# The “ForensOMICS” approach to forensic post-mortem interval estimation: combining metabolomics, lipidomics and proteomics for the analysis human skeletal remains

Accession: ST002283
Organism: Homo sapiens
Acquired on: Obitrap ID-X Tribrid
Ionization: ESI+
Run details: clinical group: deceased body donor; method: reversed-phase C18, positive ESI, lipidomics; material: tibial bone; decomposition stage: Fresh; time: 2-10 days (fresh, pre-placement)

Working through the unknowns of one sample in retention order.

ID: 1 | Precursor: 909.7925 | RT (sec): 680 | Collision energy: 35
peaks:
892.7116 | 0.359 / 635.5129 | 0.186 / 627.4977 | 0.314 (C40H67O5+) / 604.5392 | 0.267 / 578.5257 | 0.413
577.5210 | 0.514 (C37H69O4+) / 576.5070 | 0.404 / 575.5066 | 0.183 / 512.0197 | 0.164 / 319.2262 | 0.218 (C20H31O3+)
300.2041 | 0.436 / 299.2014 | 0.454 (C20H27O2+) / 295.1021 | 0.185 / 221.1389 | 0.179 / 194.9487 | 0.154
189.9663 | 0.143 / 177.1121 | 0.677 / 175.0965 | 0.177 (C8H15O4+) / 151.1111 | 0.133 (C10H15O+) / 133.0860 | 1.000
117.0911 | 0.294 (C6H13O2+) / 95.0855 | 0.236 (C7H11+)
//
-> Tentative composition C59H105O6+.

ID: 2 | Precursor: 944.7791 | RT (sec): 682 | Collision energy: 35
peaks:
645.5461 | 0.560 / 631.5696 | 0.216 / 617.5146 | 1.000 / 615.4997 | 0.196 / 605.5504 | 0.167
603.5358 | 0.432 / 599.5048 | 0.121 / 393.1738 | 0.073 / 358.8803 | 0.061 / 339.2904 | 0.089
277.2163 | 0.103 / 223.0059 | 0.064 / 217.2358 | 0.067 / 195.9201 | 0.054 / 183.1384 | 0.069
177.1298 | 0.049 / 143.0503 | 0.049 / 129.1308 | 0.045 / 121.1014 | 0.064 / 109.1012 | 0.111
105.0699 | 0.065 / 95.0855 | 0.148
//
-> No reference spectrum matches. Formula: undetermined. Small ions: 109.1012 C8H13+, 105.0699 C8H9+, 95.0855 C7H11+.

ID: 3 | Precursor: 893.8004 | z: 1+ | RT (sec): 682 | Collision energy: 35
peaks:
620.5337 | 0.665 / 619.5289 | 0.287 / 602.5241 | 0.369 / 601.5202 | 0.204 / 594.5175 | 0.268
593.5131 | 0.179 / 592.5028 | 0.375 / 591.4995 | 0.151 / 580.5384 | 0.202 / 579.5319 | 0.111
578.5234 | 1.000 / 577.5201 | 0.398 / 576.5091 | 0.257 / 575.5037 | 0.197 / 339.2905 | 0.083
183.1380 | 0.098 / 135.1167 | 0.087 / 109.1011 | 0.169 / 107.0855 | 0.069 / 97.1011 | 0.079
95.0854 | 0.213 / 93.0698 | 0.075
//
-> The ion is C55H106NO7+. The selected precursor is its M+1 isotope peak.

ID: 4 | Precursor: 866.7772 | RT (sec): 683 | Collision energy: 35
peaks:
861.0502 | 0.085 / 826.0378 | 0.091 / 809.1641 | 0.086 / 611.8076 | 0.091 / 593.5134 | 0.615 (C37H69O5+)
592.5052 | 0.105 (C37H68O5+•) / 577.5189 | 0.161 (C37H69O4+) / 575.5043 | 0.395 / 564.4127 | 0.078 / 551.5042 | 1.000 (C35H67O4+)
377.0772 | 0.078 / 319.6984 | 0.072 / 239.2359 | 0.086 (C16H31O+) / 221.1372 | 0.077 / 198.9594 | 0.076
177.1124 | 0.211 / 136.1184 | 0.066 / 133.0860 | 0.421 / 117.0912 | 0.068 (C6H13O2+) / 109.1012 | 0.099 (C8H13+)
97.1012 | 0.092 (C7H13+) / 95.0855 | 0.172 (C7H11+)
//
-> Ion C53H104NO7+, likely [M+NH4]+ of C53H100O7; structure open. Likely class: Glycerolipids. The spectrum may be mixed.

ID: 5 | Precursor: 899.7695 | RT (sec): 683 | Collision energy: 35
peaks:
899.7643 | 1.000 (C57H103O7+ (precursor)) / 853.7236 | 0.027 / 769.6355 | 0.028 (C49H85O6+) / 643.5271 | 0.038 (C41H71O5+) / 617.5128 | 0.037 (C39H69O5+)
616.4999 | 0.012 / 615.4974 | 0.078 (C39H67O5+) / 603.5351 | 0.013 (C39H71O4+) / 601.5204 | 0.011 (C39H69O4+) / 419.0175 | 0.012
360.8410 | 0.012 / 322.2429 | 0.016 / 321.2404 | 0.033 / 283.2096 | 0.011 / 277.2171 | 0.023 (C18H29O2+)
135.1168 | 0.016 / 121.1012 | 0.011 / 109.1012 | 0.016 (C8H13+) / 99.9763 | 0.020 / 99.9725 | 0.017
95.0856 | 0.020 (C7H11+) / 93.0699 | 0.013 (C7H9+)
//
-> Tentative composition C57H103O7+. This ion alone may not settle the call.

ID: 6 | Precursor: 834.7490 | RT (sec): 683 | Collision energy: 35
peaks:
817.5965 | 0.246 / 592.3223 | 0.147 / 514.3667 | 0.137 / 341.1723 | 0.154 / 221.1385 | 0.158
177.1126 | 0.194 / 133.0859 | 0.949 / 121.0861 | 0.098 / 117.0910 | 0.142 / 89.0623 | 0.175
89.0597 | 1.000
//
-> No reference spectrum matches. Formula: undetermined. Small ions: 117.0910 C6H13O2+, 89.0597 C4H9O2+. Often a marker: 89.0597 (polyethylene glycol unit); isomers are possible.

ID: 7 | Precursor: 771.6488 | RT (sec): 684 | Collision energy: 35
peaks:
771.6517 | 1.000 (C47H88NaO6+ (precursor)) / 571.4719 | 0.029 (C35H64NaO4+) / 568.6560 | 0.017 / 549.4937 | 0.025 / 398.3925 | 0.015
397.7200 | 0.015 / 240.1791 | 0.013 / 177.1124 | 0.021 / 133.0862 | 0.075 / 117.0912 | 0.017 (C6H13O2+)
111.1170 | 0.013 (C8H15+) / 109.1013 | 0.011 (C8H13+) / 104.0385 | 0.008 / 103.8496 | 0.008 / 97.1013 | 0.010 (C7H13+)
95.0855 | 0.009 (C7H11+) / 90.0630 | 0.015 / 89.0597 | 0.076 / 87.0441 | 0.028 (C4H7O2+) / 85.1011 | 0.016 (C6H13+)
//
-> Ion C47H88NaO6+, likely [M+Na]+ of C47H88O6; structure open. Likely class: Glycerolipids. A better scan would help confirm this. The spectrum may be mixed.

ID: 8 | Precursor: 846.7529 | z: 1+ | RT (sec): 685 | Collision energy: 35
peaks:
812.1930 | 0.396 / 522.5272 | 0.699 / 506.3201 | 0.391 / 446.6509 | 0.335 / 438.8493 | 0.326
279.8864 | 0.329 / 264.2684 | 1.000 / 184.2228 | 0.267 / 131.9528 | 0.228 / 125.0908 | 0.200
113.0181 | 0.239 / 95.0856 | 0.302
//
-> Tentative composition C53H100NO6+. A better scan would help confirm this. Much of the strong signal is not assigned to this ion.
